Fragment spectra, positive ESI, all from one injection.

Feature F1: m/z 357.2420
95.0860:4 C7H11+ / 109.1010:4 C8H13+ / 119.0856:4 C9H11+ / 121.1014:3 C9H13+ / 125.0965:3 C8H13O+ / 133.1004:3 C10H13+ / 135.0810:3 C9H11O+ / 147.0804:2 C10H11O+ / 147.1168:3 C11H15+ / 185.1330:3 C14H17+ / 297.1828:2 / 311.2368:15 C22H31O+ loss of CH2O2 / 321.2235:3 / 329.1635:3 / 339.1982:3 / 339.2332:16 / 357.2407:100 C23H33O3+ precursor
Annotation?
The ion is C23H33O3+. Estimated probability 0.97. Elutes at 387 s.

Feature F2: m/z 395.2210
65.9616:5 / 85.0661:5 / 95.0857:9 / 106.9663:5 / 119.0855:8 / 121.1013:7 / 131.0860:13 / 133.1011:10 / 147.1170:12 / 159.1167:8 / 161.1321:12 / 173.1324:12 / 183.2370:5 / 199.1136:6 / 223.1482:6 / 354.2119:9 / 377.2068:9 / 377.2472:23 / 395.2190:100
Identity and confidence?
Low-mass fragments fit 173.1324 C13H17+, 161.1321 C12H17+, 159.1167 C12H15+, 147.1170 C11H15+, 133.1011 C10H13+, 131.0860 C10H11+, 121.1013 C9H13+, 119.0855 C9H11+, 95.0857 C7H11+. No formula scored well. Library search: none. Elutes at 389 s.

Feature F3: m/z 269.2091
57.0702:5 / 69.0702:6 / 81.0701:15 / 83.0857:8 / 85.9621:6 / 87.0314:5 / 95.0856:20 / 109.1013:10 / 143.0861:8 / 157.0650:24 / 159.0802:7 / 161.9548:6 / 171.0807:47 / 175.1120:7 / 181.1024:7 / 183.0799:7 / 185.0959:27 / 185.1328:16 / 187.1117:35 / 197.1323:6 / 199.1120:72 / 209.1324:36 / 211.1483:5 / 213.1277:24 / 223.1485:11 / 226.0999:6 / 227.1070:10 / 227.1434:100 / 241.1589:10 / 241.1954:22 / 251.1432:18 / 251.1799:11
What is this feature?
Low-mass fragments fit 69.0702 C5H9+. No formula scored well. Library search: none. Elutes at 381 s.

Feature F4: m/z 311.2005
69.0338:5 C4H5O+ / 81.0702:6 C6H9+ / 107.0491:5 C7H7O+ / 121.0646:5 C8H9O+ / 135.0805:7 C9H11O+ / 137.0960:4 C9H13O+ / 145.1018:5 C11H13+ / 159.1166:4 C12H15+ / 171.1173:7 C13H15+ / 175.1123:4 C12H15O+ / 183.0797:5 C13H11O+ / 183.1167:5 C14H15+ / 185.0961:7 C13H13O+ / 187.1115:5 C13H15O+ / 189.0914:6 C12H13O2+ / 199.1119:7 C14H15O+ / 209.0965:4 C15H13O+ / 209.1316:5 C16H17+ / 211.1122:5 C15H15O+ / 213.0917:4 C14H13O2+ loss of C7H14 / 223.1133:5 / 223.1500:5 / 237.1275:6 C17H17O+ loss of C4H10O / 251.1069:6 / 251.1425:14 C18H19O+ loss of C3H8O / 251.1797:9 C19H23+ loss of C2H4O2 / 265.1577:9 C19H21O+ loss of C2H6O / 265.1963:7 / 269.1174:5 / 275.1438:7 / 280.3006:5 / 293.1169:11 / 293.1535:18 / 293.1899:16 C21H25O+ loss of H2O / 305.1514:4 / 311.2004:100 C21H27O2+ precursor
Annotation?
The ion is C21H27O2+. Estimated probability 0.98. Elutes at 358 s.
Structure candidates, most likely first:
Altrenogest, C=CCC1(O)CCC2C3CCC4=CC(=O)CCC4=C3C=CC21C as [M+H]+: 0.25
Nomegestrol, CC(=O)C1(O)CCC2C3C=C(C)C4=CC(=O)CCC4C3CCC21C as [M+H-H2O]+: 0.04
not listed: 0.71

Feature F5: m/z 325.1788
69.0702:8 C5H9+ / 81.0701:9 C6H9+ / 93.0701:7 C7H9+ / 95.0856:16 C7H11+ / 105.0697:6 C8H9+ / 109.1013:9 C8H13+ / 121.0652:5 C8H9O+ / 131.0858:5 C10H11+ / 135.0806:7 C9H11O+ / 135.1170:8 C10H15+ / 145.1018:10 C11H13+ / 159.0811:6 C11H11O+ / 169.1004:6 C13H13+ / 171.0805:7 C12H11O+ / 183.1179:10 / 185.0967:8 C13H13O+ / 199.1123:10 C14H15O+ / 211.1110:10 C15H15O+ / 213.1288:10 / 221.9268:6 / 223.1113:8 C16H15O+ / 263.1448:8 / 265.1591:16 C19H21O+ loss of H5NaO2 / 265.1931:5 / 279.1736:14 / 279.2113:10 / 289.1959:8 / 300.2376:7 / 307.1709:12 / 307.2048:28 / 325.1779:100 C19H26NaO3+ precursor
What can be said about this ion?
Best ion formula, uncertain: C19H26NaO3+. This ion alone may not settle the call. Estimated probability 0.58. Elutes at 387 s.

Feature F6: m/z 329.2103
55.0546:2 C4H7+ / 69.0704:2 C5H9+ / 81.0700:2 C6H9+ / 93.0698:3 C7H9+ / 95.0856:4 C7H11+ / 107.0856:2 C8H11+ / 109.1012:3 C8H13+ / 119.0859:2 C9H11+ / 121.0646:2 C8H9O+ / 123.1169:3 C9H15+ / 131.0852:2 C10H11+ / 133.1009:2 C10H13+ / 135.0805:3 C9H11O+ / 145.1014:8 C11H13+ / 159.0800:3 C11H11O+ / 159.1175:3 C12H15+ / 161.0961:4 C11H13O+ / 183.1169:3 C14H15+ / 197.1351:2 / 199.1125:4 C14H15O+ / 213.1266:2 C15H17O+ / 227.0837:2 / 227.1435:5 C16H19O+ / 237.1288:2 / 265.1947:2 C20H25+ loss of CH2O2 + H2O / 269.1918:5 / 283.2067:10 C20H27O+ loss of CH2O2 / 293.1903:5 C21H25O+ loss of 2 H2O / 304.0532:2 / 311.1439:2 / 311.2012:27 C21H27O2+ loss of H2O / 311.2352:2 / 329.2100:100 C21H29O3+ precursor
Annotation?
Best ion formula, uncertain: C21H29O3+. This scan alone may not settle the call. Estimated probability 0.81. Elutes at 378 s.

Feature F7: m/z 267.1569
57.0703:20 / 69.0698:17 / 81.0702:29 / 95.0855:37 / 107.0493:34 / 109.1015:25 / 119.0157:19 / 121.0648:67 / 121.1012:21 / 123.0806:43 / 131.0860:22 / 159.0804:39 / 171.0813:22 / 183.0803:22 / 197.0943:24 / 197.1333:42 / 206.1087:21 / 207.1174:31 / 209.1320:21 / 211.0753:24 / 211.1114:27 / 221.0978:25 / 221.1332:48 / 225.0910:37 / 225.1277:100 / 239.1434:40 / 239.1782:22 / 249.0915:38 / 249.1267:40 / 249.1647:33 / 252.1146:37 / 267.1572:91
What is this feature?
Best ion formula, uncertain: C13H24NaO4+. This ion alone may not settle the call. Elutes at 366 s.

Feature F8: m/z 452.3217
55.0548:5 C4H7+ / 57.0704:17 C4H9+ / 73.0650:3 / 83.0857:4 / 89.0598:90 C4H9O2+ / 101.0961:14 C6H13O+ / 107.0703:23 C4H11O3+ / 111.0441:16 C6H7O2+ / 127.0757:3 / 129.0546:4 / 139.0760:2 / 145.1223:63 C8H17O2+ / 155.0703:100 C8H11O3+ / 157.0858:17 C8H13O3+ / 163.1329:86 C8H19O3+ / 173.0809:18 C8H13O4+ / 199.0976:3 / 217.1071:23 C10H17O5+ / 255.1596:17 / 261.1332:8 / 273.1693:9 / 317.1956:33
Annotation?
Likely Bis[2-(2-butoxyethoxy)ethyl] hexandioate, CCCCOCCOCCOC(=O)CCCCC(=O)OCCOCCOCCCC (C22H42O8, [M+NH4]+). Estimated probability 0.71. Elutes at 384 s.
Structure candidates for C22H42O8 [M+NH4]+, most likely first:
Bis[2-(2-butoxyethoxy)ethyl] hexandioate, CCCCOCCOCCOC(=O)CCCCC(=O)OCCOCCOCCCC: 0.71
bis[2-(2-butoxyethoxy)ethyl] 2-propylpropanedioate, CCCCOCCOCCOC(=O)C(CCC)C(=O)OCCOCCOCCCC: 0.03
not listed: 0.26

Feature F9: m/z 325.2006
57.0705:9 C4H9+ / 93.0702:11 C7H9+ / 95.0855:11 C7H11+ / 105.0699:9 C8H9+ / 107.0853:12 C8H11+ / 109.1013:12 C8H13+ / 135.0802:10 C9H11O+ / 149.0962:10 C10H13O+ / 153.0551:10 C8H9O3+ / 157.1008:9 C12H13+ / 171.0803:10 C12H11O+ / 175.1121:9 C12H15O+ / 187.1104:11 / 197.1310:10 / 199.1118:11 / 201.0912:22 / 209.1167:100 C12H17O3+ / 209.1342:14 / 211.1477:9 C16H19+ / 223.1117:15 C16H15O+ / 227.1418:12 / 237.1115:95 C13H17O4+ loss of C5H12O / 251.1436:12 / 255.1006:11 / 255.1382:13 C17H19O2+ loss of CH10O3 / 265.1229:20 / 265.1586:17 / 279.1379:20 / 279.1746:26 / 279.2105:10 / 281.1911:11 / 284.1985:21 / 297.1857:11 / 307.1325:26 / 307.1696:56 / 307.2026:14
Identity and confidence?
C18H29O5+; most likely C18H28O5 as [M+H]+. No structure assigned. This scan alone may not settle the call. Estimated probability 0.77. Elutes at 364 s.

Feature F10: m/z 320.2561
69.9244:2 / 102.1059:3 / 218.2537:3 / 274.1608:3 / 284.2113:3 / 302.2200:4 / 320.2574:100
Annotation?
The ion is C18H35NNaO2+. This ion alone may not settle the call. Elutes at 394 s.

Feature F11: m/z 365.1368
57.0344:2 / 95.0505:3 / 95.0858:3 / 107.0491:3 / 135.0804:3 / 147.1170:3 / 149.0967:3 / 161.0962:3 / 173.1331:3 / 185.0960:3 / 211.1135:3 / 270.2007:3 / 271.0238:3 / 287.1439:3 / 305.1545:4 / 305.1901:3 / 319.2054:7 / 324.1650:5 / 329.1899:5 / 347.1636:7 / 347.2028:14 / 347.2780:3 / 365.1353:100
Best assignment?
Low-mass fragments fit 173.1331 C13H17+, 149.0967 C10H13O+, 147.1170 C11H15+, 135.0804 C9H11O+, 107.0491 C7H7O+, 95.0858 C7H11+. No formula scored well. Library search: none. Elutes at 368 s.

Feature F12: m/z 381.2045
66.0170:2 / 69.0703:3 C5H9+ / 95.0854:5 C7H11+ / 107.0855:3 C8H11+ / 119.0854:11 C9H11+ / 121.0647:3 C8H9O+ / 123.1171:4 C9H15+ / 125.9131:3 / 145.1010:5 C11H13+ / 147.1166:6 C11H15+ / 149.0959:3 C10H13O+ / 157.1009:6 C12H13+ / 159.1170:6 C12H15+ / 161.1327:6 C12H17+ / 171.1169:6 C13H15+ / 185.0974:4 / 200.2419:3 / 215.1433:4 C15H19O+ / 321.1852:3 C22H25O2+ loss of H5NaO2 / 321.2205:8 / 335.2003:6 / 335.2383:13 / 345.2212:7 / 363.1944:10 C22H28NaO3+ loss of H2O / 363.2325:28 / 381.2028:100 C22H30NaO4+ precursor
What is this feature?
Best ion formula, uncertain: C22H30NaO4+. This ion alone may not settle the call. Estimated probability 0.83. Elutes at 388 s.

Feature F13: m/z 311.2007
69.0702:4 C5H9+ / 81.0700:4 C6H9+ / 95.0854:5 C7H11+ / 97.0648:3 C6H9O+ / 107.0851:5 C8H11+ / 109.1011:5 C8H13+ / 121.0644:3 C8H9O+ / 125.0594:3 C7H9O2+ / 171.0803:4 C12H11O+ / 171.1167:3 C13H15+ / 173.0951:4 C12H13O+ / 183.1171:3 C14H15+ / 185.0950:6 / 187.1134:3 / 195.1160:3 C15H15+ / 199.1106:6 / 201.1281:3 C14H17O+ / 213.1268:4 C15H17O+ loss of C6H10O / 215.1047:3 / 223.1119:6 C16H15O+ loss of C5H12O / 225.1274:4 C16H17O+ loss of C5H10O / 227.1048:3 / 227.1423:7 C16H19O+ loss of C5H8O / 237.1265:3 C17H17O+ loss of C4H10O / 241.1210:10 / 251.1427:11 C18H19O+ loss of C3H8O / 255.1738:3 C18H23O+ loss of C3H4O / 267.1750:3 C19H23O+ loss of C2H4O / 269.1519:6 / 269.1901:11 C19H25O+ loss of C2H2O / 283.1681:9 / 283.2042:6 / 293.1161:4 / 293.1530:6 / 293.1886:15 / 311.1991:100 C21H27O2+ precursor
Identity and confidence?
The ion is C21H27O2+. Estimated probability 0.99. Elutes at 383 s.

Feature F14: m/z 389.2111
68.9367:3 / 119.0857:4 C9H11+ / 154.8742:3 / 194.2477:3 / 343.2056:5 C25H27O+ loss of CH2O2 / 371.2004:11 C26H27O2+ loss of H2O / 389.2120:100 C26H29O3+ precursor
Annotation?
Best ion formula, uncertain: C26H29O3+. Estimated probability 0.88. Elutes at 383 s.
Structure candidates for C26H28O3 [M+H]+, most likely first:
CCc1c(-c2cccc(C=O)c2)cccc1C12CC3CC(C1)C(C(=O)O)C(C3)C2: 0.20
CCCOc1ccc(-c2ccc(-c3cccc(C)c3)c(C)c2)c(CCC(=O)O)c1: 0.04
not listed: 0.76

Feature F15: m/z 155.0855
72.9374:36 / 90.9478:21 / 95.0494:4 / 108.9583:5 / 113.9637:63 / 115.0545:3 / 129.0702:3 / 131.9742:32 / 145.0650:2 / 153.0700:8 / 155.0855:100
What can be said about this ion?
The ion is C12H11+. May be an in-source fragment. Some main peaks are unassigned, so the spectrum may be mixed. Elutes at 360 s.

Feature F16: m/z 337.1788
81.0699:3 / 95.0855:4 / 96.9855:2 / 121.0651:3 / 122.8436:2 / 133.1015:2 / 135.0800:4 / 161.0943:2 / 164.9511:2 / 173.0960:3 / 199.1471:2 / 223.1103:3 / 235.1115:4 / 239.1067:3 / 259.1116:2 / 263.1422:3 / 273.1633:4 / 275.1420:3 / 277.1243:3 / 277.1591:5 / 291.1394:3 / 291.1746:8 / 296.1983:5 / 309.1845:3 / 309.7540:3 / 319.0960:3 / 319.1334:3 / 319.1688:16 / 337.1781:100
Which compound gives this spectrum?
Best ion formula, uncertain: C20H26NaO3+. This ion alone may not settle the call. Elutes at 365 s.

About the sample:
Source given for the study: environmental samples
MS platform: Q Exactive
Method: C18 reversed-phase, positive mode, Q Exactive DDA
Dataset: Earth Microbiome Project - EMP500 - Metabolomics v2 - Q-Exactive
